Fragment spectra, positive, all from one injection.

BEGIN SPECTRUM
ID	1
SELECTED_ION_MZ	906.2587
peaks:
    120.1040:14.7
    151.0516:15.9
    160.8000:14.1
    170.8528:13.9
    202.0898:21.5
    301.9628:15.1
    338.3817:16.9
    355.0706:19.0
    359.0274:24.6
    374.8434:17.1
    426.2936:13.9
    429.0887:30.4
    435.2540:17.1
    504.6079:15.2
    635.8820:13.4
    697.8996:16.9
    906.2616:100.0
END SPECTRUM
Reads as siloxane background ion. This scan alone may not settle the call. Estimated probability 0.93. Elutes at 2.5 min. CE 21.

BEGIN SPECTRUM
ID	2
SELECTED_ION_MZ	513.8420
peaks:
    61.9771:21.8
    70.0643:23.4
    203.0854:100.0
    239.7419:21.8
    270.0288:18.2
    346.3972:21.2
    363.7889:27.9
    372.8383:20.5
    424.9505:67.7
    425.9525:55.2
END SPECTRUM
Reads as inorganic or metal-containing ion. This scan alone may not settle the call. Estimated probability 0.78. Elutes at 2.5 min. CE 21.

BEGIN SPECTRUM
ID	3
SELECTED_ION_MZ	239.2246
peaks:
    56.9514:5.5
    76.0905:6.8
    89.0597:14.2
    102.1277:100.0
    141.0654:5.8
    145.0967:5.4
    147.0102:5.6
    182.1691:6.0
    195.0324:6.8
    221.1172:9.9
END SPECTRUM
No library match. No formula scored well. Elutes at 2.5 min. CE 21.

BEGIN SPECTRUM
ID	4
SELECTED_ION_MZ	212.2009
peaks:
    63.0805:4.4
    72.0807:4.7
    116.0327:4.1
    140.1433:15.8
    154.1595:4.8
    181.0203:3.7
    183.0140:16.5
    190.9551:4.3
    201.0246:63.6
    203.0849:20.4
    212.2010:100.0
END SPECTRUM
Best ion formula, uncertain: C13H26NO+. Elutes at 2.5 min. CE 21.

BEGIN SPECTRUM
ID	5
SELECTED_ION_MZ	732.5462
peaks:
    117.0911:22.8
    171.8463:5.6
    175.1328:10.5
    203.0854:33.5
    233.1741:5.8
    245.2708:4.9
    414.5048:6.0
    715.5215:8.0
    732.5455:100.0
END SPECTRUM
Likely PPG (12), CC(O)COC(C)COC(C)COC(C)COC(C)COC(C)COC(C)COC(C)COC(C)COC(C)COC(C)COC(C)CO (C36H74O13, [M+NH4]+). This scan alone may not settle the call. Estimated probability 0.83. Elutes at 2.5 min. CE 21.
Possible structures for C36H74O13 [M+NH4]+ (probability): PPG (12), CC(O)COC(C)COC(C)COC(C)COC(C)COC(C)COC(C)COC(C)COC(C)COC(C)COC(C)COC(C)CO, p=0.83; something else, p=0.17
Peak formulas, by exact mass: 117.0911 = C6H13O2+; 175.1328 = C9H19O3+; 203.0854 = C16H11+; 233.1741 = C12H25O4+; 715.5215 = C36H75O13+ (NH3 lost); 732.5455 = precursor

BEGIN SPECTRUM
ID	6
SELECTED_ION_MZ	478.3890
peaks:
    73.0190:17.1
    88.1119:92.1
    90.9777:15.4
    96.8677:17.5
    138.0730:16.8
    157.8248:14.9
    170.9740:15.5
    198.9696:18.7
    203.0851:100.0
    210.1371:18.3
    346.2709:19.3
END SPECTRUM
Best ion formula, uncertain: C29H52NO4+. Elutes at 2.5 min. CE 21.

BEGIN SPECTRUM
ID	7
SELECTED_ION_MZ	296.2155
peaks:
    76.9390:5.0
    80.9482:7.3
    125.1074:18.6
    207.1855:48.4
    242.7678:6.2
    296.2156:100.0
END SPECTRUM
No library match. No formula scored well. Elutes at 2.5 min. CE 21.

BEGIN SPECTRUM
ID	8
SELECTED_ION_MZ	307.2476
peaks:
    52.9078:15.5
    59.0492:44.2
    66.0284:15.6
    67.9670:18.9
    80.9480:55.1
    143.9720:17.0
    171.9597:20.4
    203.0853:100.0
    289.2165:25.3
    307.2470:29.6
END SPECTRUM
The ion is C16H35O5+. This scan alone may not settle the call. Much of the strong signal is not assigned to this ion. Elutes at 2.5 min. CE 21.

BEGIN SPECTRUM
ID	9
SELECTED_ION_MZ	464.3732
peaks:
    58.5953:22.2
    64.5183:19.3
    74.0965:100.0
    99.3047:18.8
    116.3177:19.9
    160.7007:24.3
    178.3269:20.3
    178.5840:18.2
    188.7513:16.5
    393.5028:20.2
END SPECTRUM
Best ion formula, uncertain: C28H50NO4+. This scan alone may not settle the call. Much of the strong signal is not assigned to this ion. Elutes at 2.6 min. CE 21.

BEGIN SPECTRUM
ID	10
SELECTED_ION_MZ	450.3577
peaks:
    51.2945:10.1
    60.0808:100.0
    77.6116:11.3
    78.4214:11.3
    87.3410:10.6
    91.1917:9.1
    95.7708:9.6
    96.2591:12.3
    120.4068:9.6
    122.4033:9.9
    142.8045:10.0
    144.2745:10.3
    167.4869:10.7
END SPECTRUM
Best ion formula, uncertain: C27H48NO4+. This scan alone may not settle the call. Estimated probability 0.87. Elutes at 2.6 min. CE 21.
Peak formulas, by exact mass: 60.0808 = C3H10N+

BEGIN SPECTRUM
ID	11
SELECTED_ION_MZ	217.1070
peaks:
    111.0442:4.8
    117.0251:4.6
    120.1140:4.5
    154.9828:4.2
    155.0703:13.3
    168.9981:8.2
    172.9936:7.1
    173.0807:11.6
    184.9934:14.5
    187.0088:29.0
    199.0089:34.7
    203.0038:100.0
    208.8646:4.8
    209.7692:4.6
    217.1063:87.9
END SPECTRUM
Best ion formula, uncertain: C10H17O5+. This spectrum alone may not be enough to confirm it. The spectrum may be mixed. Elutes at 2.6 min. CE 21.

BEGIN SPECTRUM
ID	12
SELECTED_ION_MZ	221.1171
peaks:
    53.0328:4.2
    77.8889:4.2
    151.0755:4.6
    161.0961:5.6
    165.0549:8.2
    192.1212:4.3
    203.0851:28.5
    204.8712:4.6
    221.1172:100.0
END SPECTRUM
The ion is C13H17O3+. This scan alone may not settle the call. The spectrum may be mixed. Elutes at 2.6 min. CE 21.

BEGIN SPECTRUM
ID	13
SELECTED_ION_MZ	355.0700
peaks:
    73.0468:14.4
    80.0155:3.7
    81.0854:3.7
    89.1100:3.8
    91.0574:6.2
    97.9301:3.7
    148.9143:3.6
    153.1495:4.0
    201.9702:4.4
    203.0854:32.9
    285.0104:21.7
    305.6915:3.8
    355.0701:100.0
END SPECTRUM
Reads as siloxane background ion. Estimated probability 0.95. Elutes at 2.7 min. CE 21.

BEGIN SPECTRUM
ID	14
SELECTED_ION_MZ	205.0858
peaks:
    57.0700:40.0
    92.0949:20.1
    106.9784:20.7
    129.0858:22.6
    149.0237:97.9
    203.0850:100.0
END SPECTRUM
Best ion formula, uncertain: C12H13O3+. Elutes at 2.7 min. CE 21.

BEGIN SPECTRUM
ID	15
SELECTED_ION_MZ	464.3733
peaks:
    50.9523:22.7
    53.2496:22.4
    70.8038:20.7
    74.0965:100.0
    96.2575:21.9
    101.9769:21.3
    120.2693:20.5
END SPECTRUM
Best ion formula, uncertain: C28H50NO4+. Much of the strong signal is not assigned to this ion. Elutes at 2.7 min. CE 21.

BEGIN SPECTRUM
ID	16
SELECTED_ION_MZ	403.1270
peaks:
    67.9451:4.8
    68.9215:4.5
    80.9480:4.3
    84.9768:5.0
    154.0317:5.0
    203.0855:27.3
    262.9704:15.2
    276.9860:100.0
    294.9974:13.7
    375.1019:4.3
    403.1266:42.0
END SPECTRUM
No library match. Formula candidates: C16H24N2O8P+ 0.09. Elutes at 2.7 min. CE 21.

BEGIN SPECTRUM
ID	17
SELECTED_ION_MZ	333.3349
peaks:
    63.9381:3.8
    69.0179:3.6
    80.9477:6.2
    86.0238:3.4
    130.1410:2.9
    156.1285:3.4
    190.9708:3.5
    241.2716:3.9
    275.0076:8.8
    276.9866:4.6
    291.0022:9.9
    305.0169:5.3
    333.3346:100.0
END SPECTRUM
Best ion formula, uncertain: C23H42N+. What was isolated is the M+1 isotope of that ion. The spectrum may be mixed. Elutes at 2.8 min. CE 21.

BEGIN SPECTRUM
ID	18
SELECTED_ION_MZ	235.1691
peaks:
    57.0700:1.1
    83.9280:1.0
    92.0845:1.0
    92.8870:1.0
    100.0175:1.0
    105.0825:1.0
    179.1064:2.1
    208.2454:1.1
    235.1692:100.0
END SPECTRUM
Likely formula C15H22O2 ([M+H]+, ion C15H23O2+). Elutes at 2.8 min. CE 21.

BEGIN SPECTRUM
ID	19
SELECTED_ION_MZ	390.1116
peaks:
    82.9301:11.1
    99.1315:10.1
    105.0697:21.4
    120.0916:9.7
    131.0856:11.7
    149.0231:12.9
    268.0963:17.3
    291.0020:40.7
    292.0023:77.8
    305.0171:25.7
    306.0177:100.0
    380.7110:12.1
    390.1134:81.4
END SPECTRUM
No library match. No formula scored well. Elutes at 2.8 min. CE 21.

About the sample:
Organism or sample type: Homo sapiens; human cytomegalovirus
Instrument: Thermo Orbitrap Exploris 240
Preparation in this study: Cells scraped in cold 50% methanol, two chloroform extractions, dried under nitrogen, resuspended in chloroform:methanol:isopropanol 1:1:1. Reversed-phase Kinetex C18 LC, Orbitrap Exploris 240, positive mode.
Method: positive mode, reversed phase C18
Material: cultured primary fibroblast cells
Time: 72 hours post infection
Dose: 100 ug/mL
Strain: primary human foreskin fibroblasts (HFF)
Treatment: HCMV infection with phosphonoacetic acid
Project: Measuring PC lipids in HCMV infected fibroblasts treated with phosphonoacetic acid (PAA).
